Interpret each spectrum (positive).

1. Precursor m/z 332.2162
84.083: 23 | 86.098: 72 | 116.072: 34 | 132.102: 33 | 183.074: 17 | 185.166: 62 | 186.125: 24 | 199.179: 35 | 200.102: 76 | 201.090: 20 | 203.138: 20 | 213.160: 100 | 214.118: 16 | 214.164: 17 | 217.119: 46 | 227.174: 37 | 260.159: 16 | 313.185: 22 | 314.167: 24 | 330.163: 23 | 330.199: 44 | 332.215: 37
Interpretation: Ion formula probably C15H30N3O5+. A better scan would help confirm this. RT = 1.8 min

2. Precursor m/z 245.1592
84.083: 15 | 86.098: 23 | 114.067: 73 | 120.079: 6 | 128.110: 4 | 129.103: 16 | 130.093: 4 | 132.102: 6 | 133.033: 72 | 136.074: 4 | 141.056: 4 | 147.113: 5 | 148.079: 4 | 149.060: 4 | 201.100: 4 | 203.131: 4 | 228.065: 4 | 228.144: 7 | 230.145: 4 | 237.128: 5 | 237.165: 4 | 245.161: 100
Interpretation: Ion formula probably C10H21N4O3+. A better scan would help confirm this. RT = 1.8 min

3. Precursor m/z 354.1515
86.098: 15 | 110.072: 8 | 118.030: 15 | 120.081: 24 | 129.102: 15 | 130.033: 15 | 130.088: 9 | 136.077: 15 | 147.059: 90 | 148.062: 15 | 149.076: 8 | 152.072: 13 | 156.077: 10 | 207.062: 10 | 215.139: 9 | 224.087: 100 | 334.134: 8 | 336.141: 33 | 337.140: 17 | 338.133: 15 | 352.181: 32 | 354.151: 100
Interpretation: Losses from the precursor: H2O to 336.141. By mass alone: 120.081 C8H10N+. Possible markers: 120.081 (phenylalanine immonium). RT = 1.7 min

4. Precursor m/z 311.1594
84.082: 8 "C5H10N+" | 86.097: 8 "C5H12N+" | 116.071: 11 "C5H10NO2+" | 120.079: 6 | 129.100: 6 | 136.075: 5 "C8H10NO+" | 140.070: 12 "C7H10NO2+" | 166.088: 8 | 171.149: 7 "C9H19N2O+" | 173.131: 4 | 197.130: 5 | 199.140: 5 | 206.115: 5 | 215.139: 9 "C10H19N2O3+ (C5H4O2 lost)" | 223.111: 4 | 267.158: 3 | 269.146: 4 | 293.151: 4 "C15H21N2O4+ (H2O lost)" | 294.138: 4 | 309.144: 6 | 309.181: 10 | 311.159: 100 "C15H23N2O5+ precursor"
Interpretation: Ion formula probably C15H23N2O5+. RT = 1.8 min

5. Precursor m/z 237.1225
86.099: 5 | 112.089: 6 | 120.081: 41 "C8H10N+" | 121.065: 8 "C8H9O+" | 129.103: 8 "C6H13N2O+" | 130.086: 6 "C6H12NO2+" | 142.086: 6 "C7H12NO2+ (C5H5NO lost)" | 146.092: 6 | 149.060: 20 "C9H9O2+ (C3H8N2O lost)" | 166.054: 5 | 166.086: 100 "C9H12NO2+ (C3H5NO lost)" | 167.087: 12 | 175.124: 5 "C11H15N2+ (CH2O3 lost)" | 177.103: 6 | 190.088: 10 | 191.114: 9 | 192.090: 24 "C10H12N2O2+•" | 201.125: 5 | 219.080: 5 | 220.132: 60 | 221.134: 5 | 237.123: 74 "C12H17N2O3+ precursor"
Interpretation: Likely formula C12H16N2O3 ([M+H]+, ion C12H17N2O3+). Likely class: Carboxylic acids and derivatives. RT = 1.7 min.
Structure candidates for C12H16N2O3 [M+H]+, most likely first: 11% Ala-phe, CC(N)C(=O)NC(Cc1ccccc1)C(=O)O; 11% beta-Ala-Phe, NCCC(=O)NC(Cc1ccccc1)C(=O)O; 78% not listed

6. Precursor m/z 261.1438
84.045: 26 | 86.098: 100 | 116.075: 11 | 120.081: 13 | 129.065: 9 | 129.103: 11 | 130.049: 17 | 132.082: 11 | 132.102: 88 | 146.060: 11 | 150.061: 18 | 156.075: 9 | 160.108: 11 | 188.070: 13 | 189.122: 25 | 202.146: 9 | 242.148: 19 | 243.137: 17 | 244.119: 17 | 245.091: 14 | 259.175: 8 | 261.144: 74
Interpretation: The ion is C11H21N2O5+. RT = 1.8 min

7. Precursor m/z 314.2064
84.081: 8 "C5H10N+" | 86.097: 16 "C5H12N+" | 114.068: 22 | 116.071: 52 "C5H10NO2+" | 129.102: 9 "C6H13N2O+" | 156.077: 9 "C6H10N3O2+" | 159.111: 7 | 166.059: 8 | 171.150: 18 "C9H19N2O+" | 173.128: 8 "C8H17N2O2+" | 182.079: 7 | 185.091: 8 | 197.127: 7 | 199.143: 30 | 215.139: 19 "C10H19N2O3+ (C5H9NO lost)" | 256.162: 8 | 269.182: 8 | 304.160: 7 | 312.160: 35 | 312.190: 12 | 312.674: 7 | 314.206: 100 "C15H28N3O4+ precursor"
Interpretation: Ion formula probably C15H28N3O4+. RT = 1.9 min

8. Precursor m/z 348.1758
86.096: 30 "C5H12N+" | 110.072: 15 "C5H8N3+" | 116.070: 54 "C5H10NO2+" | 132.101: 25 "C6H14NO2+" | 136.075: 35 "C8H10NO+" | 159.077: 15 | 171.077: 15 "C7H11N2O3+" | 173.127: 30 "C8H17N2O2+" | 186.080: 16 | 189.087: 40 "C7H13N2O4+" | 189.124: 26 "C8H17N2O3+" | 201.124: 57 "C9H17N2O3+" | 217.082: 100 "C8H13N2O5+" | 229.118: 23 "C10H17N2O4+" | 329.173: 20 | 330.166: 18 "C14H24N3O6+ (H2O lost)" | 331.117: 15 | 332.163: 16 | 346.114: 38 | 346.146: 40 | 346.189: 33 | 348.178: 50 "C14H26N3O7+ precursor"
Interpretation: Ion formula probably C14H26N3O7+. RT = 1.8 min.
Structure candidates for C14H25N3O7 [M+H]+, most likely first: 9% Ser-Glu-Leu, CC(C)CC(NC(=O)C(CCC(=O)O)NC(=O)C(N)CO)C(=O)O; 8% Thr-Asp-Ile, CCC(C)C(NC(=O)C(CC(=O)O)NC(=O)C(N)C(C)O)C(=O)O; 8% Ser-Glu-Ile, CCC(C)C(NC(=O)C(CCC(=O)O)NC(=O)C(N)CO)C(=O)O; 7% Glu-Ser-Ile, CCC(C)C(NC(=O)C(CO)NC(=O)C(N)CCC(=O)O)C(=O)O; 68% not listed

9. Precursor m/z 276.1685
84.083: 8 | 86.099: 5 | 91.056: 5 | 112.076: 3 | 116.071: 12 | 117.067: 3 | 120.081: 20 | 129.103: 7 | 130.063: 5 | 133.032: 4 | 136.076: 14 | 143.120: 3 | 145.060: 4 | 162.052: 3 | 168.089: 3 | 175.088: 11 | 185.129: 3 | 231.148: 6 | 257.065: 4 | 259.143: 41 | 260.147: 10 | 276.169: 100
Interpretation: Losses from the precursor: NH3 to 259.143, CH3NO to 231.148. By mass alone: 136.076 C8H10NO+, 120.081 C8H10N+, 116.071 C5H10NO2+, 112.076 C6H10NO+. Possible markers: 136.076 (tyrosine immonium), 120.081 (phenylalanine immonium). RT = 1.7 min

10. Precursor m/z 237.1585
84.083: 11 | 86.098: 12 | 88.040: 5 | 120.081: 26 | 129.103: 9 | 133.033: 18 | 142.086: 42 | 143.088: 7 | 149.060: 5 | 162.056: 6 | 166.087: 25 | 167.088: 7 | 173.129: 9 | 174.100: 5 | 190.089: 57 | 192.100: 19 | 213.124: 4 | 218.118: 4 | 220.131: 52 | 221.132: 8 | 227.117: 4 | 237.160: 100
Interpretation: Ion formula probably C13H21N2O2+. A better scan would help confirm this. RT = 1.7 min

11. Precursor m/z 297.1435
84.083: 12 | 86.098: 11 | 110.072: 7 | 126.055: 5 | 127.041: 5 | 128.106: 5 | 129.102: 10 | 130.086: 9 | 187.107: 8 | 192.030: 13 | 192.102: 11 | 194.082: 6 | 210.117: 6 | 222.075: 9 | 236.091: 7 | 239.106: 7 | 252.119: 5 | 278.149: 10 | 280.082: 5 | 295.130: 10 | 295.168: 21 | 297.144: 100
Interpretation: The ion is C14H21N2O5+. A better scan would help confirm this. RT = 1.7 min

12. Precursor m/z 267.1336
84.081: 13 "C5H10N+" | 86.098: 27 | 112.089: 7 | 120.081: 40 "C8H10N+" | 129.103: 17 "C6H13N2O+" | 137.060: 64 "C8H9O2+" | 138.060: 8 | 138.130: 7 | 166.086: 29 "C9H12NO2+" | 179.070: 13 "C10H11O3+ (C3H8N2O lost)" | 182.168: 7 | 183.149: 40 "C10H19N2O+ (C3O3 lost)" | 209.107: 6 | 211.144: 64 "C11H19N2O2+ (C2O2 lost)" | 221.127: 9 "C12H17N2O2+ (CH2O2 lost)" | 222.123: 9 | 248.091: 6 | 249.124: 22 "C13H17N2O3+ (H2O lost)" | 250.144: 79 | 251.147: 9 | 253.163: 7 | 267.132: 100 "C13H19N2O4+ precursor"
Interpretation: The ion is C13H19N2O4+. A better scan would help confirm this. RT = 1.7 min

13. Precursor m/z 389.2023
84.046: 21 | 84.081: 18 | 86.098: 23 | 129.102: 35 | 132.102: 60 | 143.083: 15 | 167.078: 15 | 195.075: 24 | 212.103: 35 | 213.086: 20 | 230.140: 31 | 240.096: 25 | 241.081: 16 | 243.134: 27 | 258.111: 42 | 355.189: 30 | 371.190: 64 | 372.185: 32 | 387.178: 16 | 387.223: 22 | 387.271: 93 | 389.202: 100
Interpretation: Ion formula probably C16H29N4O7+. RT = 1.8 min

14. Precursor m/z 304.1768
84.082: 5 | 86.098: 15 | 102.091: 5 "C5H12NO+" | 116.071: 5 "C5H10NO2+" | 120.081: 6 "C8H10N+" | 129.102: 8 "C6H13N2O+" | 132.065: 6 | 159.111: 10 | 172.115: 4 | 173.091: 4 | 185.165: 14 | 187.107: 10 | 200.107: 5 "C13H14NO+" | 203.139: 4 | 213.160: 13 | 214.161: 4 | 217.132: 10 "C11H15N5+•" | 245.128: 37 "C14H17N2O2+ (CH5N3 lost)" | 246.132: 12 | 287.149: 4 "C15H19N4O2+ (NH3 lost)" | 302.198: 24 | 304.176: 100 "C15H22N5O2+ precursor"
Interpretation: Likely formula C15H21N5O2 ([M+H]+, ion C15H22N5O2+). RT = 1.7 min.
Structure candidates for C15H21N5O2 [M+H]+, most likely first: 43% N=C(N)NCCCC1NC(=O)C(Cc2ccccc2)NC1=O; 57% not listed

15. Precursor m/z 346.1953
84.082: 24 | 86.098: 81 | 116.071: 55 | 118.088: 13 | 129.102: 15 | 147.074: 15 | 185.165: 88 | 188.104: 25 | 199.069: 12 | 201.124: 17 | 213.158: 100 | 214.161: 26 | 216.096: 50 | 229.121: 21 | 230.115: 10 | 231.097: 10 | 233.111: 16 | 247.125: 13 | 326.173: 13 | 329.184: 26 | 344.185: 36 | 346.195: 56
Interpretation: By mass alone: 129.102 C6H13N2O+, 116.071 C5H10NO2+, 84.082 C5H10N+. Possible markers: 84.082 (lysine or pipecolate immonium). RT = 1.7 min

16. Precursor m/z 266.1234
84.082: 5 | 117.055: 5 "C5H9O3+" | 150.077: 100 "C6H8N5+" | 151.078: 9 | 222.113: 7 | 247.109: 4 | 266.123: 46 "C11H16N5O3+ precursor"
Interpretation: Likely formula C11H15N5O3 ([M+H]+, ion C11H16N5O3+). A better scan would help confirm this. RT = 1.6 min.
Structure candidates for C11H15N5O3 [M+H]+, most likely first: 28% N6-Methyl-deoxyadenosine, CNc1ncnc2c1ncn2C1CC(O)C(CO)O1; 11% 2-(hydroxymethyl)-5-(6-imino-3-methylpurin-9-yl)oxolan-3-ol, Cn1cnc(=N)c2ncn(C3CC(O)C(CO)O3)c21; 8% 2-(hydroxymethyl)-5-(6-imino-1-methylpurin-9-yl)oxolan-3-ol, Cn1cnc2c(ncn2C2CC(O)C(CO)O2)c1=N; 53% not listed

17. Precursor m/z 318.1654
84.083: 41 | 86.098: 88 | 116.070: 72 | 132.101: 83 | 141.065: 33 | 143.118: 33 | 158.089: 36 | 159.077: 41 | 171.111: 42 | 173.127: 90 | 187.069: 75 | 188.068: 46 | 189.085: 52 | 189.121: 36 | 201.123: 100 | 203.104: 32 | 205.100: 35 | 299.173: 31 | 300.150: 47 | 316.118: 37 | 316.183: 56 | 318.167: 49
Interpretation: Ion formula probably C13H24N3O6+. RT = 1.8 min

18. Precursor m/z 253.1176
84.084: 8 | 86.098: 14 | 97.031: 5 | 112.052: 7 | 120.080: 35 "C8H10N+" | 130.084: 9 | 136.075: 9 "C8H10NO+" | 148.111: 16 | 150.064: 4 | 156.076: 5 | 166.085: 51 "C9H12NO2+ (C3H5NO2 lost)" | 175.123: 11 "C11H15N2+ (CH2O4 lost)" | 206.121: 5 | 207.112: 19 "C11H15N2O2+ (CH2O2 lost)" | 229.142: 4 | 232.143: 5 | 234.122: 4 | 235.104: 5 | 235.158: 4 | 237.121: 11 | 247.111: 5 | 253.119: 100 "C12H17N2O4+ precursor"
Interpretation: Likely formula C12H16N2O4 ([M+H]+, ion C12H17N2O4+). Likely class: Carboxylic acids and derivatives. RT = 1.7 min.
Structure candidates for C12H16N2O4 [M+H]+, most likely first: 20% Ser-phe, NC(CO)C(=O)NC(Cc1ccccc1)C(=O)O; 80% not listed

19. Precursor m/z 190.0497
84.082: 1 | 87.045: 17 | 105.057: 7 "C7H7N+•" | 114.067: 1 | 120.084: 1 | 128.048: 2 | 144.045: 3 "C9H6NO+ (CH2O2 lost)" | 148.112: 1 | 162.055: 12 "C9H8NO2+ (CO lost)" | 169.111: 1 | 172.041: 2 | 190.049: 100 "C10H8NO3+ precursor"
Interpretation: Likely formula C10H7NO3 ([M+H]+, ion C10H8NO3+). A better scan would help confirm this. RT = 1.9 min.
Structure candidates for C10H7NO3 [M+H]+, most likely first: 10% 8-hydroxy-2-quinolinecarboxylic acid, O=C(O)c1ccc2cccc(O)c2n1; 90% not listed

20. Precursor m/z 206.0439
84.082: 3 | 120.082: 3 | 121.078: 2 | 132.045: 15 "C8H6NO+ (C2H2O3 lost)" | 146.058: 4 | 160.037: 11 | 178.050: 49 "C9H8NO3+ (CO lost)" | 179.053: 2 | 188.030: 4 | 188.068: 13 | 206.044: 100 "C10H8NO4+ precursor"
Interpretation: [M+H]+ of C10H7NO4, probably xanthurenic acid, O=C(O)c1cc(O)c2cccc(O)c2n1. Likely class: Quinolines and derivatives. A better scan would help confirm this. RT = 1.9 min.
Structure candidates for C10H7NO4 [M+H]+, most likely first: 70% xanthurenic acid, O=C(O)c1cc(O)c2cccc(O)c2n1; 30% not listed

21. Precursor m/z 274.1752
83.050: 7 | 86.097: 31 "C5H12N+" | 115.086: 31 "C5H11N2O+" | 120.081: 9 "C8H10N+" | 129.102: 11 "C6H13N2O+" | 132.103: 51 | 133.033: 14 | 136.078: 7 | 143.081: 100 "C6H11N2O2+" | 143.118: 7 "C7H15N2O+" | 144.083: 11 | 157.097: 16 "C7H13N2O2+" | 175.114: 11 | 202.084: 7 | 203.137: 30 | 204.142: 7 | 228.165: 7 | 256.186: 11 | 259.105: 7 | 264.135: 12 | 272.164: 8 | 274.175: 35 "C12H24N3O4+ precursor"
Interpretation: Likely formula C12H23N3O4 ([M+H]+, ion C12H24N3O4+). A better scan would help confirm this. RT = 1.8 min.
Structure candidates for C12H23N3O4 [M+H]+, most likely first: 31% Ala-Ala-Leu, CC(C)CC(NC(=O)C(C)NC(=O)C(C)N)C(=O)O; 6% Ala-Ala-Ile, CCC(C)C(NC(=O)C(C)NC(=O)C(C)N)C(=O)O; 63% not listed

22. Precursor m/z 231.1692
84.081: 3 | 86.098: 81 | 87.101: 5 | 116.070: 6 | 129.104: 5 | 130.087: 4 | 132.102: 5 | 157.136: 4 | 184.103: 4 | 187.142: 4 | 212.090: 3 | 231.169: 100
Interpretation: By mass alone: 132.102 C6H14NO2+, 116.070 C5H10NO2+. RT = 1.6 min

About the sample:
Organism or sample type: Mus musculus
Mass spectrometer: maXis
Study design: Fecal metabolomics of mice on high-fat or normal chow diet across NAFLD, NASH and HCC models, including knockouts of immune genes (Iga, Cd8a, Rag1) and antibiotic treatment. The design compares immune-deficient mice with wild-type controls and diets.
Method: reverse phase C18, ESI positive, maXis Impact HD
Extract: ethanol-water (9:1)
Strain: FVB
Time: 2-3 months
Treatment: normal chow diet
Antibiotics: none
Material: feces
Project: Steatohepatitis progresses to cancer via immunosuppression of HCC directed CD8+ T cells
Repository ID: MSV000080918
